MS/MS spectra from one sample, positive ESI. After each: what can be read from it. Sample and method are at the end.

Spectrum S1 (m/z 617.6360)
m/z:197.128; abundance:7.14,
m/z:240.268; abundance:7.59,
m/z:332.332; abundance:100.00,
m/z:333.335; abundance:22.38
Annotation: Ranked ion formulas (unconfirmed): C41H81N2O+ (score 0.38, explains 67%). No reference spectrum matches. RT 12.4 min.

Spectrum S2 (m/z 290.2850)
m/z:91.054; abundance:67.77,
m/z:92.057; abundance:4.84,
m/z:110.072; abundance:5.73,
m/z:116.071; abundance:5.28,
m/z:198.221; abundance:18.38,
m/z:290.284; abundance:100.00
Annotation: Ion C20H36N+, likely [M]+ of C20H36N; structure open. Class: Benzene and substituted derivatives. RT 10.9 min.
Possible structures (probability): benzyl-dimethyl-undecylazanium, CCCCCCCCCCC[N+](C)(C)Cc1ccccc1 as [M]+ 47% | N-benzyl-N-methyldodecan-1-amine, CCCCCCCCCCCCN(C)Cc1ccccc1 as [M+H]+ 5% | other 48%
Peaks: 290.284 C20H36N+ precursor | 198.221 C13H28N+ loss of C7H8 | 91.054 C7H7+

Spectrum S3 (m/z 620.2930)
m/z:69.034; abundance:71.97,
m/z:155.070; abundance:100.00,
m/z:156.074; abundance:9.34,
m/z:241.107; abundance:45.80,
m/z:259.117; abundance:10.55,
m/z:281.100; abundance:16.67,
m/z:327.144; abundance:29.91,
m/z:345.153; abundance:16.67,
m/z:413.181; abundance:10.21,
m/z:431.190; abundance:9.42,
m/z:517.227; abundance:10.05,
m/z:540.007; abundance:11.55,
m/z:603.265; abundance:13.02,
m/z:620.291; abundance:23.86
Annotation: Tentatively CC1CC(=O)OC(C)CC(=O)OC(C)CC(=O)OC(C)CC(=O)OC(C)CC(=O)OC(C)CC(=O)OC(C)CC(=O)O1 (C28H42O14, [M+NH4]+). RT 10.7 min.
Possible structures for C28H42O14 [M+NH4]+ (probability): CC1CC(=O)OC(C)CC(=O)OC(C)CC(=O)OC(C)CC(=O)OC(C)CC(=O)OC(C)CC(=O)OC(C)CC(=O)O1 64% | other 36%
Peaks: 620.291 C28H46NO14+ precursor | 603.265 C28H43O14+ loss of NH3 | 517.227 C24H37O12+ | 431.190 C20H31O10+ | 413.181 C20H29O9+ | 345.153 C16H25O8+ | 327.144 C16H23O7+ | 259.117 C12H19O6+ | 241.107 C12H17O5+ | 155.070 C8H11O3+ | 69.034 C4H5O+

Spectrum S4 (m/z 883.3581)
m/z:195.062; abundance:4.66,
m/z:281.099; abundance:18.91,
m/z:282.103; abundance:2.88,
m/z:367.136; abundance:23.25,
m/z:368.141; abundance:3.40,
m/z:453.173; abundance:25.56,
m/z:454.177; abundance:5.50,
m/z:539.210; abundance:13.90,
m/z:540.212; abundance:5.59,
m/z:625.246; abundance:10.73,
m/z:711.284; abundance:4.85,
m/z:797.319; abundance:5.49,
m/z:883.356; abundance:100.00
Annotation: Best ion formula, uncertain: C40H60NaO20+. Class: Carboxylic acids and derivatives. RT 12.4 min.
Peaks: 883.356 C40H60NaO20+ precursor | 453.173 C20H30NaO10+ | 367.136 C16H24NaO8+ | 281.099 C12H18NaO6+ | 195.062 C8H12NaO4+

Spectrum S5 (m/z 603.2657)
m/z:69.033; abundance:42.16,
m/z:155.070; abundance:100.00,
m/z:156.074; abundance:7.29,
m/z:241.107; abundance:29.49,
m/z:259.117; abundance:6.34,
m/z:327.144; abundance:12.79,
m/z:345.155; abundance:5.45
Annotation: Ion C28H43O14+, likely [M+H]+ of C28H42O14; structure open. RT 10.7 min.
Possible structures (probability): CC1CC(=O)OC(C)CC(=O)OC(C)CC(=O)OC(C)CC(=O)OC(C)CC(=O)OC(C)CC(=O)OC(C)CC(=O)O1 as [M+H]+ 49% | CC(O)CC(=O)OC(C)CC(=O)OC(C)CC(=O)OC(C)CC(=O)OC(C)CC(=O)OC(C)CC(=O)OC(C)CC(=O)O as [M+H-H2O]+ 12% | other 39%
Peaks: 345.155 C16H25O8+ | 327.144 C16H23O7+ | 259.117 C12H19O6+ | 241.107 C12H17O5+ | 155.070 C8H11O3+ | 69.033 C4H5O+

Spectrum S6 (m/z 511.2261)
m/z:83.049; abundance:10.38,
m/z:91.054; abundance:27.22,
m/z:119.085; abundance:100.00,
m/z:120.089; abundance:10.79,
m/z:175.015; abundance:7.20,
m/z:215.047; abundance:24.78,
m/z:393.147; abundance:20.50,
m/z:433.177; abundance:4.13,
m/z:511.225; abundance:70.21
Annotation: Best ion formula, uncertain: C29H36O6P+. RT 11.6 min.
Possible structures for C29H35O6P [M+H]+ (probability): CC(C)(c1ccccc1)c1ccc(OP2(=O)OCC(CO)(CO)CO2)c(C(C)(C)c2ccccc2)c1 (in silico) 10% | other 90%
Peaks: 511.225 C29H36O6P+ precursor | 433.177 C23H30O6P+ loss of C6H6 | 215.047 C9H12O4P+ | 175.015 C6H8O4P+ | 119.085 C9H11+ | 91.054 C7H7+ | 83.049 C5H7O+

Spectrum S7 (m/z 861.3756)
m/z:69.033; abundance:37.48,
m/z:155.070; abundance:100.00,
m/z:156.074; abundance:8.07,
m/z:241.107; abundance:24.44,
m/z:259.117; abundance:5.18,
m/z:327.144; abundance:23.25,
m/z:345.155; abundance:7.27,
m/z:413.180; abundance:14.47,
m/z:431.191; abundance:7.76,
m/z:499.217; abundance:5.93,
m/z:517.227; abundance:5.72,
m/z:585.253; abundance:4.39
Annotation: Best ion formula, uncertain: C40H61O20+. RT 12.4 min.
Possible structures (probability): CC(O)CC(=O)OC(C)CC(=O)OC(C)CC(=O)OC(C)CC(=O)OC(C)CC(=O)OC(C)CC(=O)OC(C)CC(=O)OC(C)CC(=O)OC(C)CC(=O)OC(C)CC(=O)O as [M+H-H2O]+ 10% | CC1CC(=O)OC(C)CC(=O)OC(C)CC(=O)OC(C)CC(=O)OC(C)CC(=O)OC(C)CC(=O)OC(C)CC(=O)OC(C)CC(=O)OC(C)CC(=O)OC(C)CC(=O)O1 as [M+H]+ (in silico) 9% | other 81%
Peaks: 585.253 C28H41O13+ | 517.227 C24H37O12+ | 499.217 C24H35O11+ | 431.191 C20H31O10+ | 413.180 C20H29O9+ | 345.155 C16H25O8+ | 327.144 C16H23O7+ | 259.117 C12H19O6+ | 241.107 C12H17O5+ | 155.070 C8H11O3+ | 69.033 C4H5O+

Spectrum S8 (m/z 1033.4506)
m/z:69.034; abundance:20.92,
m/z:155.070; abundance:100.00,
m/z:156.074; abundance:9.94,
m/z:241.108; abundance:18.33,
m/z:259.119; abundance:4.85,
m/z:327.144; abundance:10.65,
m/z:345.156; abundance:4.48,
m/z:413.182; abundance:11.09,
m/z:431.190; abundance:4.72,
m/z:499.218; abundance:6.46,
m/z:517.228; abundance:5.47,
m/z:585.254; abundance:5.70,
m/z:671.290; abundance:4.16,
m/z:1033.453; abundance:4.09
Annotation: Ion C48H73O24+, likely [M+H]+ of C48H72O24; structure open. RT 13.2 min.
Possible structures for C48H72O24 [M+H]+ (probability): CC1CC(=O)OC(C)CC(=O)OC(C)CC(=O)OC(C)CC(=O)OC(C)CC(=O)OC(C)CC(=O)OC(C)CC(=O)OC(C)CC(=O)OC(C)CC(=O)OC(C)CC(=O)OC(C)CC(=O)OC(C)CC(=O)O1 (in silico) 12% | other 88%
Peaks: 1033.453 C48H73O24+ precursor | 671.290 C32H47O15+ | 585.254 C28H41O13+ | 517.228 C24H37O12+ | 499.218 C24H35O11+ | 431.190 C20H31O10+ | 413.182 C20H29O9+ | 327.144 C16H23O7+ | 241.108 C12H17O5+ | 155.070 C8H11O3+ | 69.034 C4H5O+

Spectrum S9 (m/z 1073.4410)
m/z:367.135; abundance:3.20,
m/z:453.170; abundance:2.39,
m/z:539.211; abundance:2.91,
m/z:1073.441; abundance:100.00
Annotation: Ion C48H74NaO25+, likely [M+Na]+ of C48H74O25; structure open. A better scan would help confirm this. RT 12.0 min.
Possible structures for C48H74O25 [M+Na]+ (probability): CC(O)CC(=O)OC(C)CC(=O)OC(C)CC(=O)OC(C)CC(=O)OC(C)CC(=O)OC(C)CC(=O)OC(C)CC(=O)OC(C)CC(=O)OC(C)CC(=O)OC(C)CC(=O)OC(C)CC(=O)OC(C)CC(=O)O (in silico) 11% | other 89%
Peaks: 1073.441 C48H74NaO25+ precursor | 453.170 C29H25O5+ | 367.135 C16H24NaO8+

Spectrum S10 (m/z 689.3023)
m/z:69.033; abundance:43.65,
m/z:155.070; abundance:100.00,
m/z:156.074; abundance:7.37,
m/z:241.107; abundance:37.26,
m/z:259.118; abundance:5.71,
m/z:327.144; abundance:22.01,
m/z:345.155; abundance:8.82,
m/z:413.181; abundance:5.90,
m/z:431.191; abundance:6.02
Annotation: Tentatively CC1CC(=O)OC(C)CC(=O)OC(C)CC(=O)OC(C)CC(=O)OC(C)CC(=O)OC(C)CC(=O)OC(C)CC(=O)OC(C)CC(=O)O1 (C32H48O16, [M+H]+). RT 11.3 min.
Possible structures for C32H48O16 [M+H]+ (probability): CC1CC(=O)OC(C)CC(=O)OC(C)CC(=O)OC(C)CC(=O)OC(C)CC(=O)OC(C)CC(=O)OC(C)CC(=O)OC(C)CC(=O)O1 64% | other 36%
Peaks: 431.191 C20H31O10+ | 413.181 C20H29O9+ | 345.155 C16H25O8+ | 327.144 C16H23O7+ | 259.118 C12H19O6+ | 241.107 C12H17O5+ | 155.070 C8H11O3+ | 69.033 C4H5O+

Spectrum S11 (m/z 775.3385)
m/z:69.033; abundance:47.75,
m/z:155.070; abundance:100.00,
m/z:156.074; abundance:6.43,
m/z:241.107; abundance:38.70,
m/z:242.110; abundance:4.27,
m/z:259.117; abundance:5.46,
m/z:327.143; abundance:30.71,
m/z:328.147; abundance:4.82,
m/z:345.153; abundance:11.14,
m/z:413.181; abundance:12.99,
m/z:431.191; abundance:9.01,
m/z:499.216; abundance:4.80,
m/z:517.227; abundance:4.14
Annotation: Ion C36H55O18+, likely [M+H]+ of C36H54O18; structure open. Class: Carboxylic acids and derivatives. Another ion of the same compound would help confirm this. RT 11.9 min.
Peaks: 517.227 C24H37O12+ | 499.216 C24H35O11+ | 431.191 C20H31O10+ | 413.181 C20H29O9+ | 345.153 C16H25O8+ | 327.143 C16H23O7+ | 259.117 C12H19O6+ | 241.107 C12H17O5+ | 155.070 C8H11O3+ | 69.033 C4H5O+

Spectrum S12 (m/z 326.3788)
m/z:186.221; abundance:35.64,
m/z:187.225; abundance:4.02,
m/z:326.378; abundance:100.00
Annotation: Didecyl-dimethylammonium, CCCCCCCCCC[N+](C)(C)CCCCCCCCCC or a close isomer (C22H48N, [M]+). Class: Organonitrogen compounds. RT 15.2 min.
Possible structures for C22H48N [M]+ (probability): Didecyl-dimethylammonium, CCCCCCCCCC[N+](C)(C)CCCCCCCCCC 48% | other 52%
Peaks: 326.378 C22H48N+ precursor | 186.221 C12H28N+

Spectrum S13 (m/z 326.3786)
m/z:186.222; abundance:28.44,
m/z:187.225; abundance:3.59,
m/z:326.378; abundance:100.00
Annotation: Didecyl-dimethylammonium, CCCCCCCCCC[N+](C)(C)CCCCCCCCCC or a close isomer (C22H48N, [M]+). Class: Organonitrogen compounds. RT 15.2 min.
Possible structures for C22H48N [M]+ (probability): Didecyl-dimethylammonium, CCCCCCCCCC[N+](C)(C)CCCCCCCCCC 48% | other 52%
Peaks: 326.378 C22H48N+ precursor | 186.222 C12H28N+

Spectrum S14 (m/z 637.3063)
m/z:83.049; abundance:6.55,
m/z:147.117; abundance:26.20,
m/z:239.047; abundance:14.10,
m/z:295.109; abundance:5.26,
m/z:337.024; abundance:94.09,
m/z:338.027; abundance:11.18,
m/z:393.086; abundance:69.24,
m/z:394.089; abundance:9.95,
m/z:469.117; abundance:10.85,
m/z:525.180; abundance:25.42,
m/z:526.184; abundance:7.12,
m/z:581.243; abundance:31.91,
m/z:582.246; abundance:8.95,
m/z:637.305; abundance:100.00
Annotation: Best ion formula, uncertain: C33H51O8P2+. RT 15.7 min.
Possible structures for C33H50O8P2 [M+H]+ (probability): CC(C)(C)c1ccc(OP2(=O)OCC3(CO2)COP(=O)(Oc2ccc(C(C)(C)C)cc2C(C)(C)C)OC3)c(C(C)(C)C)c1 47% | other 53%
Peaks: 637.305 C33H51O8P2+ precursor | 581.243 C29H43O8P2+ loss of C4H8 | 525.180 C25H35O8P2+ | 469.117 C21H27O8P2+ | 393.086 C15H23O8P2+ | 337.024 C11H15O8P2+ | 295.109 C15H20O4P+ | 239.047 C11H12O4P+ | 147.117 C11H15+ | 83.049 C5H7O+

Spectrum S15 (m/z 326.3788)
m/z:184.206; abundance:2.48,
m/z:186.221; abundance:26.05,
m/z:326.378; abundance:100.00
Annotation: Likely Didecyl-dimethylammonium, CCCCCCCCCC[N+](C)(C)CCCCCCCCCC or a close isomer (C22H48N, [M]+). Class: Organonitrogen compounds. A better scan would help confirm this. RT 14.9 min.
Possible structures for C22H48N [M]+ (probability): Didecyl-dimethylammonium, CCCCCCCCCC[N+](C)(C)CCCCCCCCCC 90% | other 10%
Peaks: 326.378 C22H48N+ precursor | 186.221 C12H28N+ | 184.206 C12H26N+

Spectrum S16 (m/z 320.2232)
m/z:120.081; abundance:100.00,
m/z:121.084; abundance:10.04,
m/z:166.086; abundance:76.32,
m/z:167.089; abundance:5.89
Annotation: Likely Phe-C10:0, CCCCCCCCCC(=O)NC(Cc1ccccc1)C(=O)O (C19H29NO3, [M+H]+). Class: Carboxylic acids and derivatives. RT 11.3 min.
Possible structures for C19H29NO3 [M+H]+ (probability): Phe-C10:0, CCCCCCCCCC(=O)NC(Cc1ccccc1)C(=O)O 78% | other 22%
Peaks: 166.086 C9H12NO2+ (piece *NC(Cc1ccccc1)C(=O)O)

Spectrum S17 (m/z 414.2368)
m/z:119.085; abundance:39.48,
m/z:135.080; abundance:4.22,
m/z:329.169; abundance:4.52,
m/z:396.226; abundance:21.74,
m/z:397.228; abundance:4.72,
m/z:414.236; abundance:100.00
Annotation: Ion C21H33N3NaO4+, likely [M+Na]+ of C21H33N3O4; structure open. Class: Benzene and substituted derivatives. Another ion of the same compound would help confirm this. RT 10.8 min.
Peaks: 414.236 C21H33N3NaO4+ precursor | 396.226 C21H31N3NaO3+ loss of H2O | 135.080 C9H11O+ | 119.085 C9H11+

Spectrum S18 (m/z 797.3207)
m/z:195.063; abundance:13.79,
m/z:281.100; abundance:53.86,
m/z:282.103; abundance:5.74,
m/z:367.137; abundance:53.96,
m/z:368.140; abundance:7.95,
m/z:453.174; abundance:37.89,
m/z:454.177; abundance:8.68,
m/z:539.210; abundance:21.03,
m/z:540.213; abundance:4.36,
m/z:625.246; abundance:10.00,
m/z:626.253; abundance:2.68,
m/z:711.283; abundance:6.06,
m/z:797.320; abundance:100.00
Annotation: Ion C36H54NaO18+, likely [M+Na]+ of C36H54O18; structure open. Class: Carboxylic acids and derivatives. RT 11.9 min.
Possible structures for C36H54O18 [M+Na]+ (probability): CC1CC(=O)OC(C)CC(=O)OC(C)CC(=O)OC(C)CC(=O)OC(C)CC(=O)OC(C)CC(=O)OC(C)CC(=O)OC(C)CC(=O)OC(C)CC(=O)O1 (in silico) 18% | other 82%
Peaks: 797.320 C36H54NaO18+ precursor | 625.246 C28H42NaO14+ | 367.137 C16H24NaO8+ | 281.100 C12H18NaO6+ | 195.063 C8H12NaO4+

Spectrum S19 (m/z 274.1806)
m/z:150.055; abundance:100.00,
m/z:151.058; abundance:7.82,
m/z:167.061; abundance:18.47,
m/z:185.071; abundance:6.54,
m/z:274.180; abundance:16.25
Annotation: Ion C17H24NO2+, likely [M+H]+ of C17H23NO2; structure open. RT 10.6 min.
Possible structures for C17H23NO2 [M+H]+ (probability): 7-Hydroxylbenzastatin J, CC(C)=CCCC(C)=CCc1cc(C(=O)O)ccc1N 35% | other 65%
Peaks: 274.180 C17H24NO2+ precursor | 150.055 C8H8NO2+

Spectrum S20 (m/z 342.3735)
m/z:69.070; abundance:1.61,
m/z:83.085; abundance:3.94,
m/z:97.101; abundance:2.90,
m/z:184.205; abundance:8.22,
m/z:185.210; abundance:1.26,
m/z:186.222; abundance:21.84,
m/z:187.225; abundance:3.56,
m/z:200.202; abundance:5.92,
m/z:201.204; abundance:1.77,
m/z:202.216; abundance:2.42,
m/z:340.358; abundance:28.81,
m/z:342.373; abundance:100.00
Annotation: Ion C22H48NO+, likely [M]+ of C22H48NO; structure open. RT 10.9 min.
Possible structures for C22H48NO [M]+ (probability): CCCCCCCCCC[N+](C)(C)CCCCCCCCCCO (in silico) 22% | other 78%
Peaks: 342.373 C22H48NO+ precursor | 202.216 C12H28NO+ | 200.202 C12H26NO+ | 186.222 C12H28N+ | 184.205 C12H26N+ | 97.101 C7H13+ | 83.085 C6H11+ | 69.070 C5H9+

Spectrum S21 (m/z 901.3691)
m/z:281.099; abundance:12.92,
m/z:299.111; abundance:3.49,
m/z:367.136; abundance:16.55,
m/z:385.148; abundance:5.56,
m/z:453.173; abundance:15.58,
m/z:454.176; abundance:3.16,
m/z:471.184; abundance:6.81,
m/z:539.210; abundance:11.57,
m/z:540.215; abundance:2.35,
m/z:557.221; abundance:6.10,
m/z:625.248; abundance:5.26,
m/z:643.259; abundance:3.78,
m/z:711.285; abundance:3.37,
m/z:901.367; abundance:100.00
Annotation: Likely CC(O)CC(=O)OC(C)CC(=O)OC(C)CC(=O)OC(C)CC(=O)OC(C)CC(=O)OC(C)CC(=O)OC(C)CC(=O)OC(C)CC(=O)OC(C)CC(=O)OC(C)CC(=O)O (C40H62O21, [M+Na]+). Class: Carboxylic acids and derivatives. RT 11.0 min.
Possible structures for C40H62O21 [M+Na]+ (probability): CC(O)CC(=O)OC(C)CC(=O)OC(C)CC(=O)OC(C)CC(=O)OC(C)CC(=O)OC(C)CC(=O)OC(C)CC(=O)OC(C)CC(=O)OC(C)CC(=O)OC(C)CC(=O)O 76% | other 24%
Peaks: 901.367 C40H62NaO21+ precursor | 471.184 C20H32NaO11+ | 453.173 C20H30NaO10+ | 367.136 C16H24NaO8+ | 299.111 C14H19O7+ | 281.099 C12H18NaO6+

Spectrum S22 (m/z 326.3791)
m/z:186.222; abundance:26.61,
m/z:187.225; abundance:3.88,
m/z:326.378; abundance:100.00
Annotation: Didecyl-dimethylammonium, CCCCCCCCCC[N+](C)(C)CCCCCCCCCC or a close isomer (C22H48N, [M]+). Class: Organonitrogen compounds. RT 15.4 min.
Possible structures for C22H48N [M]+ (probability): Didecyl-dimethylammonium, CCCCCCCCCC[N+](C)(C)CCCCCCCCCC 48% | other 52%
Peaks: 326.378 C22H48N+ precursor | 186.222 C12H28N+

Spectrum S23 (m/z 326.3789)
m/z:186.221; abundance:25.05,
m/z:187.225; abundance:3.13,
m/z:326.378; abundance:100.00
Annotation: Likely Didecyl-dimethylammonium, CCCCCCCCCC[N+](C)(C)CCCCCCCCCC or a close isomer (C22H48N, [M]+). Class: Organonitrogen compounds. RT 14.7 min.
Possible structures for C22H48N [M]+ (probability): Didecyl-dimethylammonium, CCCCCCCCCC[N+](C)(C)CCCCCCCCCC 73% | other 27%
Peaks: 326.378 C22H48N+ precursor | 186.221 C12H28N+

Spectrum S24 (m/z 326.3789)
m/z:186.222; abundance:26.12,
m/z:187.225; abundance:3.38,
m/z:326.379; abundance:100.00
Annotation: Didecyl-dimethylammonium, CCCCCCCCCC[N+](C)(C)CCCCCCCCCC or a close isomer (C22H48N, [M]+). Class: Organonitrogen compounds. RT 15.2 min.
Possible structures for C22H48N [M]+ (probability): Didecyl-dimethylammonium, CCCCCCCCCC[N+](C)(C)CCCCCCCCCC 48% | other 52%
Peaks: 326.379 C22H48N+ precursor | 186.222 C12H28N+

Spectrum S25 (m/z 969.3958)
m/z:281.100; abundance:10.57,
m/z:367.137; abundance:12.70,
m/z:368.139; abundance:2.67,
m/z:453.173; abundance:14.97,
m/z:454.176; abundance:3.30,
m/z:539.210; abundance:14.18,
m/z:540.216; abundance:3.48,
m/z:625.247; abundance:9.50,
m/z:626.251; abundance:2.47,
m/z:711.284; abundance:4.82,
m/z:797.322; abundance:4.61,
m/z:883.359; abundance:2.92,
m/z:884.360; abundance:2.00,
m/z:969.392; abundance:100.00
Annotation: Ion C44H66NaO22+, likely [M+Na]+ of C44H66O22; structure open. RT 12.8 min.
Possible structures for C44H66O22 [M+Na]+ (probability): CC1CC(=O)OC(C)CC(=O)OC(C)CC(=O)OC(C)CC(=O)OC(C)CC(=O)OC(C)CC(=O)OC(C)CC(=O)OC(C)CC(=O)OC(C)CC(=O)OC(C)CC(=O)OC(C)CC(=O)O1 (in silico) 18% | other 82%
Peaks: 969.392 C44H66NaO22+ precursor | 540.216 C24H37NaO12+• | 539.210 C24H36NaO12+ | 367.137 C16H24NaO8+ | 281.100 C12H18NaO6+

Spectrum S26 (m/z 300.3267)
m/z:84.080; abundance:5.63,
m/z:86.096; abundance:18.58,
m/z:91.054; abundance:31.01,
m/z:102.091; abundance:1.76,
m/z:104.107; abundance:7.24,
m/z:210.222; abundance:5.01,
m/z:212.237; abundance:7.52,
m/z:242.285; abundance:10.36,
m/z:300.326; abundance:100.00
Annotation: Ion formula C19H42NO+; adduct and structure open. RT 11.0 min.
Peaks: 300.326 C19H42NO+ precursor | 242.285 C16H36N+ loss of C3H6O | 212.237 C14H30N+ loss of C5H12O | 104.107 C5H14NO+ | 102.091 C5H12NO+ | 86.096 C5H12N+ | 84.080 C5H10N+

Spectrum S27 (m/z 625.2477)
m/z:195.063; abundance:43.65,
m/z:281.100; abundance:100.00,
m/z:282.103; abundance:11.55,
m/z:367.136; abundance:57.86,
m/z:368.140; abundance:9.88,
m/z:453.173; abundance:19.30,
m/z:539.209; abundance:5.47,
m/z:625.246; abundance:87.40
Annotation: Tentatively CC1CC(=O)OC(C)CC(=O)OC(C)CC(=O)OC(C)CC(=O)OC(C)CC(=O)OC(C)CC(=O)OC(C)CC(=O)O1 (C28H42O14, [M+Na]+). Class: Carboxylic acids and derivatives. RT 10.7 min.
Possible structures for C28H42O14 [M+Na]+ (probability): CC1CC(=O)OC(C)CC(=O)OC(C)CC(=O)OC(C)CC(=O)OC(C)CC(=O)OC(C)CC(=O)OC(C)CC(=O)O1 59% | CCC1OC(=O)C(CC)OC(=O)C(CC)OC(=O)C(CC)OC(=O)C(CC)OC(=O)C(CC)OC(=O)C(CC)OC1=O 6% | other 35%
Peaks: 625.246 C28H42NaO14+ precursor | 539.209 C24H36NaO12+ loss of C4H6O2 | 367.136 C16H24NaO8+ | 281.100 C12H18NaO6+ | 195.063 C8H12NaO4+

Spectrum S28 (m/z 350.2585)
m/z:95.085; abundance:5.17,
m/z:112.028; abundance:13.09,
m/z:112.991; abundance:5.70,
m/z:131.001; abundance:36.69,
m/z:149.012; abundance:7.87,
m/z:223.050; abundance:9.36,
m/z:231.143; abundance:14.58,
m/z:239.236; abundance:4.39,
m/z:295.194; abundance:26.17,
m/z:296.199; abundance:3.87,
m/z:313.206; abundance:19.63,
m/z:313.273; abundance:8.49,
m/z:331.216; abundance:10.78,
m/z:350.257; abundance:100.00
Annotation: Low-mass fragments fit 95.085 C7H11+. No formula scored well. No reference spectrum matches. RT 14.6 min.

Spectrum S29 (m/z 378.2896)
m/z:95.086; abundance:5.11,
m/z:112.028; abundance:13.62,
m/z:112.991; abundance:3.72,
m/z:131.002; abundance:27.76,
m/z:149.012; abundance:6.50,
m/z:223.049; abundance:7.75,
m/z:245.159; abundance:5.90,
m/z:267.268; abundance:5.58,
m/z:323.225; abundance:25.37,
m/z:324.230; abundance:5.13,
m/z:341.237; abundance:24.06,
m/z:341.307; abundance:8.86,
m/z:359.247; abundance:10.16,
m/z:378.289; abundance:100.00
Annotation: Low-mass fragments fit 95.086 C7H11+. No formula scored well. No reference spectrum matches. RT 16.2 min.

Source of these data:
Acquired on: impact
Sample metadata: run type: blank
Dataset: Burkholderia trimethoprim LB
MassIVE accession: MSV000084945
